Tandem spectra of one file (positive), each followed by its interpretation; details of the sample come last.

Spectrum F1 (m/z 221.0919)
60.081 158
74.060 98 C3H8NO+ (C8H5NO2 lost)
85.029 595 C4H5O2+ (C7H8N2O lost)
86.032 343
87.033 408
104.107 124
130.065 428 C9H8N+ (C2H5NO3 lost)
132.045 173 C8H6NO+ (C3H7NO2 lost)
150.059 185
157.076 583 C10H9N2+ (CH2O2 + H2O lost)
158.060 722 C10H8NO+ (CH5NO2 lost)
161.070 157 C9H9N2O+ (C2H4O2 lost)
174.059 217
175.087 999 C10H11N2O+ (CH2O2 lost)
176.071 205 C10H10NO2+ (CH3NO lost)
203.082 443 C11H11N2O2+ (H2O lost)
204.066 180 C11H10NO3+ (NH3 lost)
221.092 135 precursor
Identity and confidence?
Tentatively Oxindolylalanine, NC(CC1C(=O)Nc2ccccc21)C(=O)O (C11H12N2O3, [M+H]+). RT = 0.4 min.
Structure candidates for C11H12N2O3 [M+H]+, most likely first: 54% Oxindolylalanine, NC(CC1C(=O)Nc2ccccc21)C(=O)O; 46% not listed

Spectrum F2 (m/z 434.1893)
70.065 78 C4H8N+
72.081 179 C4H10N+
112.039 41 C5H6NO2+
112.112 44 C7H14N+
127.087 140 C6H11N2O+
151.087 39 C8H11N2O+
159.059 39 C6H11N2OS+
169.097 402 C8H13N2O2+
183.113 41 C9H15N2O2+
201.069 227
235.057 46
240.171 52 C12H22N3O2+ (C5H10N2O2S2 lost)
257.198 45 C12H25N4O2+ (C5H7NO2S2 lost)
306.130 52 C12H24N3O2S2+ (C5H8N2O2 lost)
323.157 134 C12H27N4O2S2+ (C5H5NO2 lost)
392.179 47 C15H30N5O3S2+ (C2H2O lost)
416.179 78 C17H30N5O3S2+ (H2O lost)
434.189 999 precursor
Annotation?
Ion C17H32N5O4S2+, likely [M+H]+ of C17H31N5O4S2; structure open. RT = 0.4 min

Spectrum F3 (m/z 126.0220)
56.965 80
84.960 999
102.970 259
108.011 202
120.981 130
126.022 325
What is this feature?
C2H7NO3S, seen as [M+H]+; assigned to Taurine, NCCS(=O)(=O)O. Some main peaks are unassigned, so the spectrum may be mixed. RT = 0.4 min

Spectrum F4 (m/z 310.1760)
70.065 999 C4H8N+
72.081 106 C4H10N+
84.045 141 C4H6NO+
84.081 225 C5H10N+
86.097 172 C5H12N+
98.060 237 C5H8NO+
102.055 139 C4H8NO2+
116.071 234 C5H10NO2+ (C10H14N2O2 lost)
126.055 271 C6H8NO2+ (C9H16N2O2 lost)
136.076 235 C8H10NO+ (C7H14N2O3 lost)
147.113 86 C6H15N2O2+ (C9H9NO2 lost)
160.076 345 C10H10NO+ (C5H14N2O3 lost)
167.118 100 C9H15N2O+ (C6H9NO3 lost)
173.092 84 C7H13N2O3+ (C8H11NO lost)
195.113 165 C10H15N2O2+ (C5H9NO2 lost)
213.124 956 C10H17N2O3+ (C5H7NO lost)
265.121 153
310.176 398 precursor
What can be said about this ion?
[M+H]+ of C15H23N3O4; probably Pro-Pro-Pro, O=C(O)C1CCCN1C(=O)C1CCCN1C(=O)C1CCCN1 or a near isomer. Likely class: Polypeptides. RT = 0.4 min.
Structure candidates for C15H23N3O4 [M+H]+, most likely first: 73% Pro-Pro-Pro, O=C(O)C1CCCN1C(=O)C1CCCN1C(=O)C1CCCN1; 27% not listed

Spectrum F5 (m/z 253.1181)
70.065 235 C4H8N+ (C8H9NO4 lost)
72.081 72 C4H10N+ (C8H7NO4 lost)
84.081 126 C5H10N+ (C7H7NO4 lost)
86.096 69 C5H12N+ (C7H5NO4 lost)
110.071 158
116.071 82 C5H10NO2+ (C7H7NO2 lost)
120.081 999 C8H10N+ (C4H7NO4 lost)
121.051 114
129.103 88 C6H13N2O+ (C6H4O3 lost)
136.076 226 C8H10NO+ (C4H7NO3 lost)
137.046 159
156.077 247
165.054 156 C9H9O3+ (C3H8N2O lost)
167.082 49 C8H11N2O2+ (C4H6O2 lost)
182.081 236 C9H12NO3+ (C3H5NO lost)
195.113 51 C10H15N2O2+ (C2H2O2 lost)
235.119 139
253.117 242 precursor
Which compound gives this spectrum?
Tentatively H-Phe-Ser-OH, NC(Cc1ccccc1)C(=O)NC(CO)C(=O)O or a related isomer (C12H16N2O4, [M+H]+). Likely class: Carboxylic acids and derivatives. RT = 0.4 min.
Structure candidates for C12H16N2O4 [M+H]+, most likely first: 40% H-Phe-Ser-OH, NC(Cc1ccccc1)C(=O)NC(CO)C(=O)O; 7% CC(N)C(=O)NC(Cc1ccc(O)cc1)C(=O)O; 53% not listed

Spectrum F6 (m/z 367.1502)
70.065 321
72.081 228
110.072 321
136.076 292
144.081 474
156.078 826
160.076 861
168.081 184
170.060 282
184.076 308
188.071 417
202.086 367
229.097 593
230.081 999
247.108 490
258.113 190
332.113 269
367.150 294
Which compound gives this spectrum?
Neutral losses: H2O + NH3 to 332.113. Formula candidates: C17H23N2O7+ 0.94. The first would be C17H22N2O7 as [M+H]+. If C17H23N2O7+: main product ions: 332.113 C17H18NO6+, 258.113 C15H16NO3+, 247.108 C13H15N2O3+, 230.081 C13H12NO3+, 229.097 C13H13N2O2+, 202.086 C12H12NO2+, 188.071 C11H10NO2+, 184.076 C12H10NO+, 170.060 C11H8NO+, 168.081 C12H10N+, 160.076 C10H10NO+, 144.081 C10H10N+, 136.076 C8H10NO+, 72.081 C4H10N+, 70.065 C4H8N+. RT = 0.4 min

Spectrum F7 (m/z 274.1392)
70.065 518 C4H8N+
72.081 206 C4H10N+
84.044 151 C4H6NO+ (C7H14N2O4 lost)
84.081 503 C5H10N+ (C6H10N2O5 lost)
85.028 248 C4H5O2+ (C7H15N3O3 lost)
86.060 333 C4H8NO+ (C7H12N2O4 lost)
86.097 359 C5H12N+ (C6H8N2O5 lost)
90.055 203 C3H8NO2+ (C8H12N2O3 lost)
98.097 82 C6H12N+ (C5H8N2O5 lost)
114.055 406 C5H8NO2+ (C6H12N2O3 lost)
120.081 163 C8H10N+ (C3H10N2O5 lost)
126.091 200 C7H12NO+ (C4H8N2O4 lost)
129.102 250 C6H13N2O+ (C5H7NO4 lost)
130.087 217 C6H12NO2+ (C5H8N2O3 lost)
144.102 812 C7H14NO2+ (C4H6N2O3 lost)
161.092 999 C6H13N2O3+ (C5H7NO2 lost)
185.092 263 C8H13N2O3+ (C3H7NO2 lost)
274.140 84 precursor
What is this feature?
Tentatively CC(=O)NC(C)C(=O)NC(C)C(=O)NC(C)C(=O)O or a related isomer (C11H19N3O5, [M+H]+). RT = 0.5 min.
Structure candidates for C11H19N3O5 [M+H]+, most likely first: 54% CC(=O)NC(C)C(=O)NC(C)C(=O)NC(C)C(=O)O; 3% COC(=O)CNC(=O)C(C)NC(=O)C(C)NC(C)=O; 43% not listed

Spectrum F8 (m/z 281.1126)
70.065 187 C4H8N+
72.081 69 C4H10N+
84.045 36
84.081 233 C5H10N+ (C8H7NO5 lost)
86.097 146 C5H12N+ (C8H5NO5 lost)
110.060 35
120.081 999 C8H10N+ (C5H7NO5 lost)
126.091 34
129.102 64 C6H13N2O+ (C7H4O4 lost)
130.086 119 C6H12NO2+ (C7H5NO3 lost)
134.081 76 C5H12NO3+ (C8H5NO2 lost)
136.062 524
150.059 30
150.078 211
152.054 34
187.145 79
244.144 34
281.113 86 precursor
Identity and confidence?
Tentatively H-phe-asp-oh, NC(Cc1ccccc1)C(=O)NC(CC(=O)O)C(=O)O or a related isomer (C13H16N2O5, [M+H]+). RT = 0.5 min.
Structure candidates for C13H16N2O5 [M+H]+, most likely first: 69% H-phe-asp-oh, NC(Cc1ccccc1)C(=O)NC(CC(=O)O)C(=O)O; 31% not listed

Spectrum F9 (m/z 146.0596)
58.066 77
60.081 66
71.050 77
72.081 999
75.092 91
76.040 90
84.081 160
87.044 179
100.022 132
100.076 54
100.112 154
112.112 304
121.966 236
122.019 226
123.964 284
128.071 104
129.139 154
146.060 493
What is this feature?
Fragments with one fitting formula: 84.081 C5H10N+, 72.081 C4H10N+, 71.050 C4H7O+, 58.066 C3H8N+. Commonly read as 84.081 (lysine or pipecolate immonium), though other structures fit. RT = 0.5 min

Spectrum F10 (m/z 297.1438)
84.081 43 C5H10N+
86.097 30 C5H12N+
120.081 25 C8H10N+ (C6H11NO5 lost)
121.084 16
126.055 63 C6H8NO2+ (C8H13NO3 lost)
130.086 20
192.102 621 C11H14NO2+ (C3H7NO3 lost)
193.106 38
194.118 85 C11H16NO2+ (C3H5NO3 lost)
210.113 111 C11H16NO3+ (C3H5NO2 lost)
211.144 22
234.113 20
253.155 22
255.134 116 C12H19N2O4+ (C2H2O lost)
262.107 21
279.132 30
280.116 19
297.144 999 precursor
Identity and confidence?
Ion C14H21N2O5+, likely [M+H]+ of C14H20N2O5; structure open. Likely class: Carboxylic acids and derivatives. RT = 0.5 min.
Structure candidates for C14H20N2O5 [M+H]+, most likely first: 10% CC(=O)NC(CCCCn1cc(O)c(=O)cc1C)C(=O)O (in silico); 5% CC(=O)NC(CCCCn1ccc(=O)c(O)c1C)C(=O)O (in silico); 3% CC(=O)NC(CCCCNCC(=O)c1ccco1)C(=O)O (in silico); 82% not listed

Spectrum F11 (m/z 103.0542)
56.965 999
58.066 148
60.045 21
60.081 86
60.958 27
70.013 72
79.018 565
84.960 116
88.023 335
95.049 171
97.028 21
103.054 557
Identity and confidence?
Tentative composition C8H7+. Possibly formed in the source. Some main peaks are unassigned, so the spectrum may be mixed. RT = 0.5 min

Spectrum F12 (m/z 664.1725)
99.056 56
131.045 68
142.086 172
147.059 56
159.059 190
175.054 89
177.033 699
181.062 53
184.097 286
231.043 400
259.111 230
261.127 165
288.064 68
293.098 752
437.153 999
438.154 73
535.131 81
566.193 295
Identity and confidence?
Fragments with one fitting formula: 142.086 C7H12NO2+, 99.056 C4H7N2O+. RT = 0.5 min

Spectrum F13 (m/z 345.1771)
70.065 224 C4H8N+
72.081 135 C4H10N+
84.081 106 C5H10N+
86.060 102 C4H8NO+
86.097 225 C5H12N+
110.071 66 C5H8N3+
114.055 105 C5H8NO2+
115.086 255 C5H11N2O+
129.103 102 C6H13N2O+
143.082 367 C6H11N2O2+
146.097 234 C10H12N+ (C4H13N3O6 lost)
156.077 76 C6H10N3O2+ (C8H15NO4 lost)
161.092 437 C6H13N2O3+ (C8H12N2O3 lost)
185.092 999 C8H13N2O3+ (C6H12N2O3 lost)
192.102 149 C11H14NO2+ (C3H11N3O4 lost)
228.135 72 C10H18N3O3+ (C4H7NO3 lost)
256.129 124 C11H18N3O4+ (C3H7NO2 lost)
299.106 260
Best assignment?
Tentatively CC(=O)NC(C)C(=O)NC(C)C(=O)NC(C)C(=O)NC(C)C(=O)O or a related isomer (C14H24N4O6, [M+H]+). RT = 0.5 min.
Structure candidates for C14H24N4O6 [M+H]+, most likely first: 60% CC(=O)NC(C)C(=O)NC(C)C(=O)NC(C)C(=O)NC(C)C(=O)O; 40% not listed

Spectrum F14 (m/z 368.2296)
70.065 62 C4H8N+
72.081 116 C4H10N+
84.081 30
86.097 32
110.071 999 C5H8N3+
111.075 28
120.081 25
138.066 87 C6H8N3O+
164.118 268 C9H14N3+
192.114 54 C10H14N3O+ (C7H16N2O3 lost)
209.140 651 C10H17N4O+ (C7H13NO3 lost)
210.144 45
231.170 31
237.135 472 C11H17N4O2+ (C6H13NO2 lost)
238.137 39
255.145 26
368.230 139 precursor
What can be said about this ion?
Ion C17H30N5O4+, likely [M+H]+ of C17H29N5O4; structure open. RT = 0.6 min.
Structure candidates for C17H29N5O4 [M+H]+, most likely first: 17% CCC(C)C(NC(=O)C(NC(=O)C(N)Cc1cnc[nH]1)C(C)C)C(=O)O; 6% CC(C)CC(NC(=O)C(NC(=O)C(N)Cc1cnc[nH]1)C(C)C)C(=O)O; 77% not listed

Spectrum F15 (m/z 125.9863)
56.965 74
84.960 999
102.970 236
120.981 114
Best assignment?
Likely calcium adduct ion: CaC3H4NO2+. RT = 0.6 min

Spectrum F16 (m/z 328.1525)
60.081 51 C3H10N+
70.065 105 C4H8N+
72.081 35
86.097 225 C5H12N+
104.107 999 C5H14NO+
105.110 29
110.071 30
120.081 28
125.000 59 C2H6O4P+
145.086 103 C7H13O3+ (C5H14NO4P lost)
150.055 29
152.037 27
155.043 56
184.073 973 C5H15NO4P+ (C7H12O3 lost)
310.141 88 C12H25NO6P+ (H2O lost)
311.068 49
328.152 225 precursor
Annotation?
A weak lead: LPC 4:0, C12H26NO7P, [M+H]+. RT = 0.6 min

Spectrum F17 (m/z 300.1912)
69.070 21
70.065 566 C4H8N+
72.081 21
84.045 21
84.081 29
86.097 231 C5H12N+
89.060 41
183.149 64 C10H19N2O+ (C4H7NO3 lost)
187.108 999 C8H15N2O3+ (C6H11NO lost)
188.112 47
211.145 74 C11H19N2O2+ (C3H7NO2 lost)
300.191 73 precursor
Best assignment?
Ion C14H26N3O4+, likely [M+H]+ of C14H25N3O4; structure open. Likely class: Carboxylic acids and derivatives. RT = 0.6 min.
Structure candidates for C14H25N3O4 [M+H]+, most likely first: 16% Ile-Pro-Ala, CCC(C)C(N)C(=O)N1CCCC1C(=O)NC(C)C(=O)O; 11% Leu-Pro-Ala, CC(C)CC(N)C(=O)N1CCCC1C(=O)NC(C)C(=O)O; 73% not listed

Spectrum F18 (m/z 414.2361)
70.065 582 C4H8N+
72.081 346 C4H10N+
84.081 26
86.097 25
115.087 23
129.102 21
141.102 23
143.082 105 C6H11N2O2+
169.097 27
173.092 999 C7H13N2O3+
174.096 24
187.108 20
197.128 69 C10H17N2O2+
242.150 23
What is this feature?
Tentative composition C18H32N5O6+. RT = 0.6 min

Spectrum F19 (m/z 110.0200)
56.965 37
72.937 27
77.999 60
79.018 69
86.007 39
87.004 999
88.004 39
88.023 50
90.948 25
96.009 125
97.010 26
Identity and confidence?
Likely magnesium adduct ion: MgC2H7O2Na+. RT = 0.6 min

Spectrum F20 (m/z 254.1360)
70.066 35
72.081 32
84.081 119 C5H10N+ (C6H11NaO4 lost)
87.044 38
107.011 47 C4H4NaO2+ (C7H17NO2 lost)
110.071 21
130.086 23
148.112 205 C10H14N+ (CH7NaO4 lost)
175.123 153
195.063 999 C8H12NaO4+ (C3H9N lost)
219.113 25
Annotation?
Tentative composition C11H21NNaO4+. RT = 0.6 min

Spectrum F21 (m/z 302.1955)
60.081 28
62.061 79 C2H8NO+
70.066 30
72.081 48 C4H10N+
81.070 78 C6H9+
84.081 58 C5H10N+
86.097 39
98.060 26
102.091 999 C5H12NO+
103.095 24
123.117 280 C9H15+ (C6H13NO5 lost)
128.107 54 C7H14NO+ (C8H14O4 lost)
199.108 21
302.196 573 precursor
Best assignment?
Tentatively CC1(C)CC(OC(=O)CCC(=O)O)CC(C)(C)N1CCO (C15H27NO5, [M+H]+). RT = 0.6 min.
Structure candidates for C15H27NO5 [M+H]+, most likely first: 64% CC1(C)CC(OC(=O)CCC(=O)O)CC(C)(C)N1CCO; 5% CC1(C)CC(O)CC(C)(C)N1CCOC(=O)CCC(=O)O; 4% CCON1C(C)(C)CC(OC(=O)CCC(=O)O)CC1(C)C; 3% CC(O)N1C(C)(C)CC(OC(=O)CCC(=O)O)CC1(C)C; 24% not listed

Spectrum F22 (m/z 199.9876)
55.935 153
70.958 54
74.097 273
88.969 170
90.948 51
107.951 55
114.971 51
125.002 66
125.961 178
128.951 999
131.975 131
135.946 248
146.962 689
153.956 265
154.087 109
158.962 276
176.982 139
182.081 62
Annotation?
Likely inorganic or metal-containing ion. RT = 0.6 min

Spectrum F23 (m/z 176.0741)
55.018 88 C3H3O+ (C4H11NOS lost)
58.995 172 C2H3S+ (C5H11NO2 lost)
72.081 980 C4H10N+ (C3H4O2S lost)
76.022 112 C2H6NS+ (C5H8O2 lost)
85.011 129 C4H5S+ (C3H9NO2 lost)
86.990 223 C3H3OS+ (C4H11NO lost)
87.026 561 C4H7S+ (C3H7NO2 lost)
105.001 216 C3H5O2S+ (C4H9N lost)
113.042 163 C6H9S+ (CH5NO2 lost)
125.003 156
128.951 248
130.069 357 C6H12NS+ (CH2O2 lost)
135.945 105
146.961 284
153.956 122
159.048 999 C7H11O2S+ (NH3 lost)
160.076 996
176.074 346 precursor
What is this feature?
Ion C7H14NO2S+, likely [M+H]+ of C7H13NO2S; structure open. RT = 0.7 min.
Structure candidates for C7H13NO2S [M+H]+, most likely first: 30% 5,6-dimethylthiomorpholine-3-carboxylic acid, CC1NC(C(=O)O)CSC1C; 11% 2-propan-2-yl-1,3-thiazolidine-4-carboxylic acid, CC(C)C1NC(C(=O)O)CS1; 9% 2-propyl-1,3-thiazolidine-4-carboxylic acid, CCCC1NC(C(=O)O)CS1; 50% not listed

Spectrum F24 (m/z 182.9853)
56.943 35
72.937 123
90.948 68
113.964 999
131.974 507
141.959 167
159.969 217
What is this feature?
Likely inorganic or metal-containing ion. RT = 0.7 min

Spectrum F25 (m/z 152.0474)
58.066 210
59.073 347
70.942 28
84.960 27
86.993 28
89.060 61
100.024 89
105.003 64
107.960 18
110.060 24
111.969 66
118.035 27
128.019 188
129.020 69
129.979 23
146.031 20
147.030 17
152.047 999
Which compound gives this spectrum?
Fragments with one fitting formula: 89.060 C4H9O2+, 58.066 C3H8N+. Commonly read as 89.060 (polyethylene glycol unit), though other structures fit. RT = 0.7 min
